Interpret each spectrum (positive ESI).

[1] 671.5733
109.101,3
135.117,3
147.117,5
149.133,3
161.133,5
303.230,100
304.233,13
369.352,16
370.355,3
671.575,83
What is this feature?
Tentatively the lipid CE 18:2 (C45H76O2, [M+Na]+). Confidence 0.57. Elutes at 1713 s.

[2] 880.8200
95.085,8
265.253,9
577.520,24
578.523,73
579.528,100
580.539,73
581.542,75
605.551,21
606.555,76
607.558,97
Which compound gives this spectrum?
Ion formula C55H108NO6+; adduct and structure open. What was isolated is the M+2 isotope of that ion. Elutes at 1730 s.

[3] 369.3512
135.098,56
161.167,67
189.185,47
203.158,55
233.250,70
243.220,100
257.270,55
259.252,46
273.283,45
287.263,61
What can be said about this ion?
Ion formula C27H45+; adduct and structure open. This scan alone may not settle the call. Much of the strong signal is not assigned to this ion. Elutes at 1734 s.

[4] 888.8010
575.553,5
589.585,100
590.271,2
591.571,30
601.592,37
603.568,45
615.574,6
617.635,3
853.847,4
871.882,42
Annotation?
Ion formula C56H106NO6+; adduct and structure open. Much of the strong signal is not assigned to this ion. Elutes at 1679 s.

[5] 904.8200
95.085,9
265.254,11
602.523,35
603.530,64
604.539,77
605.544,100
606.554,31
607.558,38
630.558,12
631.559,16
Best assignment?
By mass alone: 95.085 C7H11+. No confident formula. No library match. Elutes at 1711 s.

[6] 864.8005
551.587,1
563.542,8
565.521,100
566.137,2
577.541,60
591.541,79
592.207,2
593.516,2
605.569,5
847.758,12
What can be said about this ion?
Tentative composition C54H106NO6+. This scan alone may not settle the call. Confidence 0.69. Elutes at 1707 s.

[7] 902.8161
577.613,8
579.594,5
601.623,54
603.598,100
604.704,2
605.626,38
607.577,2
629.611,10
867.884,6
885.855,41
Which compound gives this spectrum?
Tentative composition C57H108NO6+. This scan alone may not settle the call. Elutes at 1709 s.

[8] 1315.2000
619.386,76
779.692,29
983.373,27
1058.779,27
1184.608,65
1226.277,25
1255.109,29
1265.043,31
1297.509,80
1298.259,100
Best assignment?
Tentative composition C90H156NO4+. This ion alone may not settle the call. Much of the strong signal is not assigned to this ion. Elutes at 1717 s.

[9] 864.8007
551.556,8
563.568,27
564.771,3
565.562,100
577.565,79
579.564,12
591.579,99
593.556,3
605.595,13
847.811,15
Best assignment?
Tentative composition C54H106NO6+. This scan alone may not settle the call. Elutes at 1716 s.

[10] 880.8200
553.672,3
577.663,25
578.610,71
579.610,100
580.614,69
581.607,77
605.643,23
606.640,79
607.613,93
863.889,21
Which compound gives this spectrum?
Tentative composition C55H108NO6+. What was isolated is the M+2 isotope of that ion. Elutes at 1730 s.

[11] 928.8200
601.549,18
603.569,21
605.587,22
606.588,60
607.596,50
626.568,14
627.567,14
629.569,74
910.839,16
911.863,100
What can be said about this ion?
Tentative composition C59H108NO6+. What was isolated is the M+2 isotope of that ion. Elutes at 1694 s.

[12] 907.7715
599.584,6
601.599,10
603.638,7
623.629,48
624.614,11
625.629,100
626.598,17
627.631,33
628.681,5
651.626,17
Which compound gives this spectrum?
C57H104NaO6+; most likely C57H104O6 as [M+Na]+. No structure assigned. This scan alone may not settle the call. Confidence 0.91. Elutes at 1711 s.

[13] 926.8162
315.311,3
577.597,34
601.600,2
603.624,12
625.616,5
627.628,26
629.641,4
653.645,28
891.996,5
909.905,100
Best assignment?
Ion formula C59H108NO6+; adduct and structure open. This scan alone may not settle the call. Elutes at 1681 s.

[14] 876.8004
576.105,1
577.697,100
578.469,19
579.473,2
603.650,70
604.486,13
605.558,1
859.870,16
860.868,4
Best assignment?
Ion formula C55H106NO6+; adduct and structure open. This scan alone may not settle the call. Elutes at 1689 s.

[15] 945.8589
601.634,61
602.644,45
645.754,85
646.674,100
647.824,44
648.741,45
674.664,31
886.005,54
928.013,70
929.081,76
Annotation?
Tentative composition C59H113N2O6+. This ion alone may not settle the call. Elutes at 1732 s.

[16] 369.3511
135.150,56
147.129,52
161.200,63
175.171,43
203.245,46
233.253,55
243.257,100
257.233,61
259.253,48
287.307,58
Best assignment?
Tentative composition C27H45+. This scan alone may not settle the call. Much of the strong signal is not assigned to this ion. Elutes at 1707 s.

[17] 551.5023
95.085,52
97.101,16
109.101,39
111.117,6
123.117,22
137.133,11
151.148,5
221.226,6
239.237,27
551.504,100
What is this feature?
Ion formula C35H67O4+; adduct and structure open. Confidence 1.00. Elutes at 1695 s.

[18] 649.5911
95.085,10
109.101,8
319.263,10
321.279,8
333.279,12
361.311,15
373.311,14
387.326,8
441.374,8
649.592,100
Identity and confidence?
Tentatively the lipid CE 18:2 (C45H76O2, [M+H]+). Confidence 0.51. Elutes at 1721 s.

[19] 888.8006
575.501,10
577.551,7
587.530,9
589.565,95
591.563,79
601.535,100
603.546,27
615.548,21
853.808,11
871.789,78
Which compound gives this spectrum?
Tentative composition C56H106NO6+. Elutes at 1687 s.

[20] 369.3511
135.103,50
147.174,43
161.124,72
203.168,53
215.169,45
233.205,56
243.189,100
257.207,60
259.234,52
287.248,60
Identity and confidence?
Tentative composition C27H45+. This scan alone may not settle the call. Much of the strong signal is not assigned to this ion. Elutes at 1697 s.

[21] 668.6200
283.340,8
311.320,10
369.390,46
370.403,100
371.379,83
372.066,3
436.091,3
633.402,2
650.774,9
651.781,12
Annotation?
Tentative composition C41H82NO5+. This scan alone may not settle the call. Elutes at 1716 s.

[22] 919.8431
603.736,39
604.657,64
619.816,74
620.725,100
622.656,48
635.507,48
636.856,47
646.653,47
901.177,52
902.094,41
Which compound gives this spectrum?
Tentative composition C57H111N2O6+. This ion alone may not settle the call. Elutes at 1732 s.

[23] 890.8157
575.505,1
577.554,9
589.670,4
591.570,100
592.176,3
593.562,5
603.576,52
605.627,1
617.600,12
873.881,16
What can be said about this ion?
Tentative composition C56H108NO6+. Elutes at 1707 s.

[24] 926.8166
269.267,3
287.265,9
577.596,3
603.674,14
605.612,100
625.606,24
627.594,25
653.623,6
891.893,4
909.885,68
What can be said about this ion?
Tentative composition C59H108NO6+. This scan alone may not settle the call. Confidence 0.78. Elutes at 1689 s.

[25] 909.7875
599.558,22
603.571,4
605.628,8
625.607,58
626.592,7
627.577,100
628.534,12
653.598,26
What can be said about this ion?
Ion formula C57H106NaO6+; adduct and structure open. This scan alone may not settle the call. Elutes at 1728 s.

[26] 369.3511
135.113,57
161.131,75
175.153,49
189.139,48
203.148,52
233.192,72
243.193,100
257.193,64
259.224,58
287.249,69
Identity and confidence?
Tentative composition C27H45+. This scan alone may not settle the call. Much of the strong signal is not assigned to this ion. Elutes at 1687 s.

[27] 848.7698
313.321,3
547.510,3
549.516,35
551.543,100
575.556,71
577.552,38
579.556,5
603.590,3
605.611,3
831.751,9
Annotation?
Ion formula C53H102NO6+; adduct and structure open. This scan alone may not settle the call. Elutes at 1681 s.

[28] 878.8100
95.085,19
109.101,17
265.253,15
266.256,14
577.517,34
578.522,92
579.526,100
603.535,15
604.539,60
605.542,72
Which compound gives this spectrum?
Tentative composition C55H106NO6+. What was isolated is the M+2 isotope of that ion. Elutes at 1701 s.

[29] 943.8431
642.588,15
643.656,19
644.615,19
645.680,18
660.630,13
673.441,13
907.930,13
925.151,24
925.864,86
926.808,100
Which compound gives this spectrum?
Tentative composition C59H111N2O6+. This ion alone may not settle the call. Elutes at 1699 s.

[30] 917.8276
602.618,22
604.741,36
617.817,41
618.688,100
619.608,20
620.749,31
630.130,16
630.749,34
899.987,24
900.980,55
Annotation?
Tentative composition C57H109N2O6+. This ion alone may not settle the call. Elutes at 1703 s.

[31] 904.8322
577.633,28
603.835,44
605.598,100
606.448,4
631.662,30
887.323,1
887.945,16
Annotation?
Ion formula C57H110NO6+; adduct and structure open. This scan alone may not settle the call. Elutes at 1726 s.

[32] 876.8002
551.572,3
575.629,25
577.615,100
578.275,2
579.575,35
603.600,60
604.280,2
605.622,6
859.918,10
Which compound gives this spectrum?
Ion formula C55H106NO6+; adduct and structure open. This scan alone may not settle the call. Elutes at 1709 s.

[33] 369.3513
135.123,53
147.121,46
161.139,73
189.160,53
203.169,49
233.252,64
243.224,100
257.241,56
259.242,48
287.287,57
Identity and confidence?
Ion formula C27H45+; adduct and structure open. This scan alone may not settle the call. Much of the strong signal is not assigned to this ion. Elutes at 1715 s.

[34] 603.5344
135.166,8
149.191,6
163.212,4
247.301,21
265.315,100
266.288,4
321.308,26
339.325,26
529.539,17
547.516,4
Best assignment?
Tentative composition C39H71O4+. Elutes at 1692 s.

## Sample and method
Mass spectrometer: LTQ Velos ETD
Study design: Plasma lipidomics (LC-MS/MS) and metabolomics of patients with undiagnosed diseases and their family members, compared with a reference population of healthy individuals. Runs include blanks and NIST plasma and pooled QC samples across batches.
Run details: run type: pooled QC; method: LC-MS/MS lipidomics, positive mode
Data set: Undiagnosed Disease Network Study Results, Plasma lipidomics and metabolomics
